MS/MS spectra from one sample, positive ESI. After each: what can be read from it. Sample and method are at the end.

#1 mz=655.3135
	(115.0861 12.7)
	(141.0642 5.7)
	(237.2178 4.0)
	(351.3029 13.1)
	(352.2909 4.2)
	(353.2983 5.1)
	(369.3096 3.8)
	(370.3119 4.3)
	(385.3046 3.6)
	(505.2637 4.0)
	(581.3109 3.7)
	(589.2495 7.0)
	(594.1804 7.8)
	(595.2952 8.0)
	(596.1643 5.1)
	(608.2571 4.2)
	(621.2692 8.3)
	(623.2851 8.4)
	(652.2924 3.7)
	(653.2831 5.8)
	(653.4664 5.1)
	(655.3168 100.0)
Ranked ion formulas (unconfirmed): C40H44N2NaO5+ (76% of fragment height). Mass differences fit CH4O to 623.2851, C2H4O2 to 595.2952, C2H2O3 to 581.3109. Fragments with one fitting formula: 115.0861 C5H11N2O+. It comes off at 7.8 min.

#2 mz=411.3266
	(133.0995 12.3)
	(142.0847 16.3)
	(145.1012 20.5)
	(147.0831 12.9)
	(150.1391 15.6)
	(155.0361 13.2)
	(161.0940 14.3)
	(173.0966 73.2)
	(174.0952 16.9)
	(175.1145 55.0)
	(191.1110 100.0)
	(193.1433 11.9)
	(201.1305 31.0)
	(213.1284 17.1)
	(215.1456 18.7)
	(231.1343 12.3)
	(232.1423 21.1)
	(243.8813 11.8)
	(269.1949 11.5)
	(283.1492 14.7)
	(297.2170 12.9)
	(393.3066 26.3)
Ion formula probably C28H43O2+. Some main peaks are unassigned, so the spectrum may be mixed. It comes off at 7.8 min.

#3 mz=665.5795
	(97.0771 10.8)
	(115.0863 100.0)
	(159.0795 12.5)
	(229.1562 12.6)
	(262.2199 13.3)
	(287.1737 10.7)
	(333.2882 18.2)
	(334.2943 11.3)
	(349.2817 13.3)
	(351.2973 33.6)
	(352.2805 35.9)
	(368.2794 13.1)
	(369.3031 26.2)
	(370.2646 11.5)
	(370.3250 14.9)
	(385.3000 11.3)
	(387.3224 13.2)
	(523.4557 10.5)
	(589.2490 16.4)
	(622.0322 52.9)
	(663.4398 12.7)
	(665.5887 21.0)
Likely formula C40H76N2O5 ([M+H]+, ion C40H77N2O5+). Likely class: Carboxylic acids and derivatives. A better scan would help confirm this. It comes off at 7.8 min.
Candidates for C40H76N2O5 [M+H]+, with the chance of each: CCCCCCCCCCCCCC(CC(=O)NC(CCCN)C(=O)O)OC(=O)CCCCCCCCCC1CC1CCCCCC, p=23%; CCCCCCCCCC=CCCCCCCCC(=O)OC(CCCCCCCC)CCCCCCC(=O)NC(CCCN)C(=O)O, p=12%; not listed, p=65%
Peaks: 97.0771: C5H9N2+; 115.0863: C5H11N2O+; 159.0795: C11H11O+; 229.1562: C11H21N2O3+; 334.2943: C18H40NO4+; 368.2794: C21H38NO4+; 369.3031: C22H41O4+; 387.3224: C21H43N2O4+; 665.5887: C40H77N2O5+ (precursor)

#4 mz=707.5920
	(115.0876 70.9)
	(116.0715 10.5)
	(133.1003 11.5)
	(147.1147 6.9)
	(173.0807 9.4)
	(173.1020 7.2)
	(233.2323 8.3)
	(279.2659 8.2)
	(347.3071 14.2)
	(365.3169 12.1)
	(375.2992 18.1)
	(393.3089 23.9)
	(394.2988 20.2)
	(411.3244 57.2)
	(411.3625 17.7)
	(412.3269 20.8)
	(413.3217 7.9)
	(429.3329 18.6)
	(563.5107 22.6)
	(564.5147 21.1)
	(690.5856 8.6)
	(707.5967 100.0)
Fragments with one fitting formula: 116.0715 C5H10NO2+, 115.0876 C5H11N2O+. It comes off at 7.9 min.

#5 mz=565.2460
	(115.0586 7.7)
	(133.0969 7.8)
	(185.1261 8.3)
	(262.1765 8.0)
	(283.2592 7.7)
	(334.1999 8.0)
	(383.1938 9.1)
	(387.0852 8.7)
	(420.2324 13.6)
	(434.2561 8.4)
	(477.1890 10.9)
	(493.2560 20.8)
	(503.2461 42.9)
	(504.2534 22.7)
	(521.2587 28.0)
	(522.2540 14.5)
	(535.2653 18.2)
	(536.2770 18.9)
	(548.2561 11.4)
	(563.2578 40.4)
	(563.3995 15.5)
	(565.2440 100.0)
Mass differences fit CO2 to 521.2587. Fragments with one fitting formula: 133.0969 C5H13N2O2+. It comes off at 7.9 min.

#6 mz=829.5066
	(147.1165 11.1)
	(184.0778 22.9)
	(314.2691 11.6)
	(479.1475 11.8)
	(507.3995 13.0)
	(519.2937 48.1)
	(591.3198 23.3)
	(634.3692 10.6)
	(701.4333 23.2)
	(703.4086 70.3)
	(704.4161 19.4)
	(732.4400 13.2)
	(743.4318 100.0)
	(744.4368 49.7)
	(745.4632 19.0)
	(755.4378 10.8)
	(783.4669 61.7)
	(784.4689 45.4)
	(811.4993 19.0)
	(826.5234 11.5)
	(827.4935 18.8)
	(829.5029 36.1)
Mass differences fit H2O to 811.4993, C2H6O to 783.4669. Fragments with one fitting formula: 147.1165 C11H15+. It comes off at 7.9 min.

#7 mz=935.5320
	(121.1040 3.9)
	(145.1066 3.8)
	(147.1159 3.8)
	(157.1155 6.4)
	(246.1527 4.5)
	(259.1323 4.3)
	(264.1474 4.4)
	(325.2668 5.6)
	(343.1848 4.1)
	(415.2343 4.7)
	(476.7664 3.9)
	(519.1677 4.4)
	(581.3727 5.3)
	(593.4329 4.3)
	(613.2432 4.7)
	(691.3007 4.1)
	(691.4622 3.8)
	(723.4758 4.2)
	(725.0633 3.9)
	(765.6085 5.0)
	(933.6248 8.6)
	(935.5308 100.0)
Ion formula probably C48H80NaO16+. Another ion of the same compound would help confirm this. It comes off at 7.9 min.

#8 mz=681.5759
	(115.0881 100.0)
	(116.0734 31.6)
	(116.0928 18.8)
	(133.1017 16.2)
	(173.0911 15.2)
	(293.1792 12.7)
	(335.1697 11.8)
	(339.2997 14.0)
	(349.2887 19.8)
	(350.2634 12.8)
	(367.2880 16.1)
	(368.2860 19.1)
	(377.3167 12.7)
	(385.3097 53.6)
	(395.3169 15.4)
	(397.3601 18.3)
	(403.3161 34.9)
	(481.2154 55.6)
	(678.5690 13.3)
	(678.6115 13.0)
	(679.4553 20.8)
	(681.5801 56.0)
Ion formula probably C40H77N2O6+. A better scan would help confirm this. It comes off at 8.0 min.

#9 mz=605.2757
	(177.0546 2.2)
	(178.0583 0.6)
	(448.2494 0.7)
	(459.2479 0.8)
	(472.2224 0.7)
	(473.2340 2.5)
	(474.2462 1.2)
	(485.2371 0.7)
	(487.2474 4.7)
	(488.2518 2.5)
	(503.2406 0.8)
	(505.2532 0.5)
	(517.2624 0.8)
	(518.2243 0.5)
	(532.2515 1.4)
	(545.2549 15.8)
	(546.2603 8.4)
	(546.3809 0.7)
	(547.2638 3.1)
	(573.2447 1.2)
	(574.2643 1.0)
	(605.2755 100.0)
Mass differences fit C2H4O2 to 545.2549, C5H8O4 to 473.2340. It comes off at 8.2 min.

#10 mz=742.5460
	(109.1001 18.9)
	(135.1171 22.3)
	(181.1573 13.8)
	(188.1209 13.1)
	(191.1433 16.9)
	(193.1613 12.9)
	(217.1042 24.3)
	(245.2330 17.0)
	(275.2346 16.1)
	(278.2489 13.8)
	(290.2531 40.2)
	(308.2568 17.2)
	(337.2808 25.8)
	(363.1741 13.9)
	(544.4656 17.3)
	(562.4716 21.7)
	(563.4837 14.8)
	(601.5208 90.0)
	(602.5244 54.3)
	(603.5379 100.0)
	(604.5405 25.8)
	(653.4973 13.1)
Probably HexCer 35:3;O4, C41H75NO10, as [M+H]+. A better scan would help confirm this. It comes off at 8.2 min.
Peaks: 109.1001: C8H13+; 135.1171: C10H15+; 188.1209: C13H16O+•; 191.1433: C13H19O+; 278.2489: C18H32NO+; 308.2568: C19H34NO2+; 544.4656: C39H60O+•; 562.4716: C31H64NO7+; 563.4837: C39H63O2+; 601.5208: C39H69O4+; 602.5244: C39H70O4+•; 603.5379: C39H71O4+; 653.4973: C38H69O8+ (C3H7NO2 lost)

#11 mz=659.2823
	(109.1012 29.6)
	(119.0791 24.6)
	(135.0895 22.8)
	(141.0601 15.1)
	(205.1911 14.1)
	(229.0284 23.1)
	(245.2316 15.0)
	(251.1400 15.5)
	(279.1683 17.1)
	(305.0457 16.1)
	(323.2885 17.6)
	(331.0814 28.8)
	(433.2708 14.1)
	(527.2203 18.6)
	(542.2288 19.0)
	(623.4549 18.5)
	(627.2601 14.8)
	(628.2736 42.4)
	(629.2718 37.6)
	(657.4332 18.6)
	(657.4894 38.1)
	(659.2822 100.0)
Likely formula C37H40N4O6 ([M+Na]+, ion C37H40N4NaO6+). Another ion of the same compound would help confirm this. It comes off at 8.3 min.
Peaks: 109.1012: C8H13+; 135.0895: C6H12N2Na+; 205.1911: C10H25N2O2+; 627.2601: C36H36N4NaO5+ (CH4O lost); 629.2718: C36H38N4NaO5+ (CH2O lost); 659.2822: C37H40N4NaO6+ (precursor)

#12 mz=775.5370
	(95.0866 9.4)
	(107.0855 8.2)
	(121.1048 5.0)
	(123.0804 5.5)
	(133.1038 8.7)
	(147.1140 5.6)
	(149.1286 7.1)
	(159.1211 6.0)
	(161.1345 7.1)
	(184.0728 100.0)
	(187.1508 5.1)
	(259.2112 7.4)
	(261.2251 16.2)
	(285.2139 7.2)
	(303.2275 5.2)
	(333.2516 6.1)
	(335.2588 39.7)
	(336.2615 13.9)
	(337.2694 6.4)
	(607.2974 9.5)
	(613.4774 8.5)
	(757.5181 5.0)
Fragments with one fitting formula: 107.0855 C8H11+, 95.0866 C7H11+. It comes off at 8.3 min.

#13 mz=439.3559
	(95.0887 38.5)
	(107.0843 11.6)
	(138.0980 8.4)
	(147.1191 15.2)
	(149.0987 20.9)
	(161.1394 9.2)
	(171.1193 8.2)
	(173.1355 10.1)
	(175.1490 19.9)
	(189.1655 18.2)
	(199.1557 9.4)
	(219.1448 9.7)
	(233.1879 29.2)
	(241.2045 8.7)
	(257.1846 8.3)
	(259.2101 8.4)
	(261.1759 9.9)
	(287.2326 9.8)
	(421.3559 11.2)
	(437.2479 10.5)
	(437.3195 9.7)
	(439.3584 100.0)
Ion formula probably C30H47O2+. It comes off at 8.4 min.

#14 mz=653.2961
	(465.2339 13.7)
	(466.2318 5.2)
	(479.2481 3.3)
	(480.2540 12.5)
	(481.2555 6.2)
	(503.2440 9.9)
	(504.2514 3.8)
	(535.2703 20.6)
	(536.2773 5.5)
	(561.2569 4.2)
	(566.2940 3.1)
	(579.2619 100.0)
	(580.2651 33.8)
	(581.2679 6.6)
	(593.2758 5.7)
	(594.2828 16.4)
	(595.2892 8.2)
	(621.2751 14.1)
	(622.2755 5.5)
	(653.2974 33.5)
Likely formula C37H40N4O7 ([M+H]+, ion C37H41N4O7+). It comes off at 8.4 min.
Candidates for C37H40N4O7 [M+H]+, with the chance of each: C=Cc1c2[nH]c(c1C)C=C1N=C(C(=C(O)C(=O)OC)C3=NC(=CC4=NC(=C2)C(C)=C4CC)C(C)=C3C(=O)OC)C(CCC(=O)OC)C1C, p=13%; not listed, p=87%
Peaks: 466.2318: C26H32N3O5+; 480.2540: C32H34NO3+; 561.2569: C32H37N2O7+ (C5H4N2 lost); 579.2619: C34H35N4O5+ (C3H6O2 lost); 593.2758: C35H37N4O5+ (C2H4O2 lost); 595.2892: C35H39N4O5+ (C2H2O2 lost); 621.2751: C36H37N4O6+ (CH4O lost); 653.2974: C37H41N4O7+ (precursor)

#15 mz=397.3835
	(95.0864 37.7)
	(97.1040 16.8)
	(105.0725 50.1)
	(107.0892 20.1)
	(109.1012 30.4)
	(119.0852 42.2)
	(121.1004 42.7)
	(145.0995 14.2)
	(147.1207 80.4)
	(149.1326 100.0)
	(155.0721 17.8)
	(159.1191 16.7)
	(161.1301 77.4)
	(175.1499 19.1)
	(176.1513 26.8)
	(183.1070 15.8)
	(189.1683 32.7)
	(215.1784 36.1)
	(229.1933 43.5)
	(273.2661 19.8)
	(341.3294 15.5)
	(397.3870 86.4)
Fragments with one fitting formula: 149.1326 C11H17+, 109.1012 C8H13+, 95.0864 C7H11+. It comes off at 8.4 min.

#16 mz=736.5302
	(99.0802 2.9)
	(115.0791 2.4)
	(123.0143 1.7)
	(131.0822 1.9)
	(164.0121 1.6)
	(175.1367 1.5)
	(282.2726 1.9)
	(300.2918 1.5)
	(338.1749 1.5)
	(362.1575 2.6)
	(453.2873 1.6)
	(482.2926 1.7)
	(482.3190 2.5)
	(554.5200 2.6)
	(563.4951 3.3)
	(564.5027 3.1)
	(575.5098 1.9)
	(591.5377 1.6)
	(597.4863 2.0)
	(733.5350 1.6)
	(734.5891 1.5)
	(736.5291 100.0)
A weak lead: HexCer 34:2;O3, C40H75NO9, [M+Na]+. Another ion of the same compound would help confirm this. It comes off at 8.6 min.
Peaks: 99.0802: C6H11O+; 175.1367: C12H17N+•; 300.2918: C18H38NO2+; 453.2873: C25H41O7+; 563.4951: C35H65NO4+•; 564.5027: C35H66NO4+; 591.5377: C38H71O4+; 736.5291: C40H75NNaO9+ (precursor)

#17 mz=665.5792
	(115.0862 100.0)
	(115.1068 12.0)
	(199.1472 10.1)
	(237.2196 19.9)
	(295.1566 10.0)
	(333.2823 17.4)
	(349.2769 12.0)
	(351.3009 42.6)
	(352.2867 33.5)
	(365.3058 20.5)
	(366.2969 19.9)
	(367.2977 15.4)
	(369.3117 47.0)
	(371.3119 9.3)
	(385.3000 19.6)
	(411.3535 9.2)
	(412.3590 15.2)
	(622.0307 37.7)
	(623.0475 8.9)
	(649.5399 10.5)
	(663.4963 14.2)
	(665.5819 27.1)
Ion formula probably C40H77N2O5+. A better scan would help confirm this. It comes off at 8.6 min.
Candidates for C40H76N2O5 [M+H]+, with the chance of each: CCCCCCCCCCCCCC(CC(=O)NC(CCCN)C(=O)O)OC(=O)CCCCCCCCCC1CC1CCCCCC, p=11%; CCCCCCCCCC=CCCCCCCCC(=O)OC(CCCCCCCC)CCCCCCC(=O)NC(CCCN)C(=O)O, p=11%; not listed, p=78%
Peaks: 115.0862: C5H11N2O+; 199.1472: C15H19+; 237.2196: C16H29O+; 349.2769: C25H35N+•; 351.3009: C21H39N2O2+; 352.2867: C21H38NO3+; 365.3058: C23H41O3+; 367.2977: C21H39N2O3+; 369.3117: C21H41N2O3+; 665.5819: C40H77N2O5+ (precursor)

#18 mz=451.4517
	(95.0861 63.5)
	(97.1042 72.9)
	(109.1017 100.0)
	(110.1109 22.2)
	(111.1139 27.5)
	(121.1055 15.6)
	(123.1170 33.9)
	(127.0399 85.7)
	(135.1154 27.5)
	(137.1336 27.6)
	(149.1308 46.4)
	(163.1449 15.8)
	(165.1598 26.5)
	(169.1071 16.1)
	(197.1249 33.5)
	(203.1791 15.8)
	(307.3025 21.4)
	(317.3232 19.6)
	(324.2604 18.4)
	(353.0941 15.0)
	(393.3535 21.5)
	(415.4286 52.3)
Fragments with one fitting formula: 137.1336 C10H17+, 123.1170 C9H15+, 109.1017 C8H13+, 95.0861 C7H11+. It comes off at 8.8 min.

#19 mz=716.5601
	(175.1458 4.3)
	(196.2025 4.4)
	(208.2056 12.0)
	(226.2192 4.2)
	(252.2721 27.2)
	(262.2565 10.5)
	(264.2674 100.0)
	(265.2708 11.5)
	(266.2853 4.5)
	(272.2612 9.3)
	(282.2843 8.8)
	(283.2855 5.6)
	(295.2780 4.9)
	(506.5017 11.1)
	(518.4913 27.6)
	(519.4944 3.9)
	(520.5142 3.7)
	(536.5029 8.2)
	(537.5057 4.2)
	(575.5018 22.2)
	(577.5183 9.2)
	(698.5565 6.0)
Ion formula probably C40H78NO9+. A better scan would help confirm this. It comes off at 8.9 min.
Peaks: 208.2056: C14H26N+; 264.2674: C18H34N+; 266.2853: C18H36N+; 518.4913: C34H64NO2+; 536.5029: C34H66NO3+; 537.5057: C38H65O+; 575.5018: C37H67O4+; 577.5183: C37H69O4+; 698.5565: C40H76NO8+ (H2O lost)

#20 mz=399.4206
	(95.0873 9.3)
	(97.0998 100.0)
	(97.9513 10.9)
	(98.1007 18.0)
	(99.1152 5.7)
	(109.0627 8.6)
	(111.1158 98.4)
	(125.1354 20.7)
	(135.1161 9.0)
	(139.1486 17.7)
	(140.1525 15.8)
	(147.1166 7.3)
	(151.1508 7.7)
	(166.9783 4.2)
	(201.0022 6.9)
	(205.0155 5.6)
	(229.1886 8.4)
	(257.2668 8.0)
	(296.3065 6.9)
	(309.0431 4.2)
Fragments with one fitting formula: 147.1166 C11H15+, 139.1486 C10H19+, 111.1158 C8H15+. It comes off at 9.1 min.

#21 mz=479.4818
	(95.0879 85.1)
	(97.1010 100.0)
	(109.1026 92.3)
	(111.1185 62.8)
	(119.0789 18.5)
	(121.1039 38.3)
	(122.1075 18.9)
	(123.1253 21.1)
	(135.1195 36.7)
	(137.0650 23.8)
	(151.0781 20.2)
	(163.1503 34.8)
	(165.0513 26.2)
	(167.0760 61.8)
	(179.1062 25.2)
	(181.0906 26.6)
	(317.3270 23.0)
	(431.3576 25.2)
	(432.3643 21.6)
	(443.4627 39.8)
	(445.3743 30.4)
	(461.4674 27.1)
Ion formula probably C32H63O2+. Some main peaks are unassigned, so the spectrum may be mixed. It comes off at 9.2 min.

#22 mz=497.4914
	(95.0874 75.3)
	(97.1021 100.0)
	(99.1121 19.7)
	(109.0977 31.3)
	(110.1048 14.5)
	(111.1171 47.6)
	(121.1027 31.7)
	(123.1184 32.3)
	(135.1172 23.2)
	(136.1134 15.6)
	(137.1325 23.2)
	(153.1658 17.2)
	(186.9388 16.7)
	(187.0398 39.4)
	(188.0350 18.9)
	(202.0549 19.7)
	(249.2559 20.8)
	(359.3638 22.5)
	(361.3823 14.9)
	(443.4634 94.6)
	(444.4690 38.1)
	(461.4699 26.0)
Ion formula probably C32H65O3+. It comes off at 9.3 min.

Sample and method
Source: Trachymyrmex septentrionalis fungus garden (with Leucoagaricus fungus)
Acquired on: maXis
Setting: North Carolina (colony collection site)
Extract: dichloromethane-methanol 2:1
Method: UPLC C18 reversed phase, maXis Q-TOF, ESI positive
Latitude and longitude as deposited: 35.86 N, 78.76 W
Health: healthy
Material: fungus garden
Project: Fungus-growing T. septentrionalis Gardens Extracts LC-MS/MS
Tags: Trachymyrmex septentrionalis
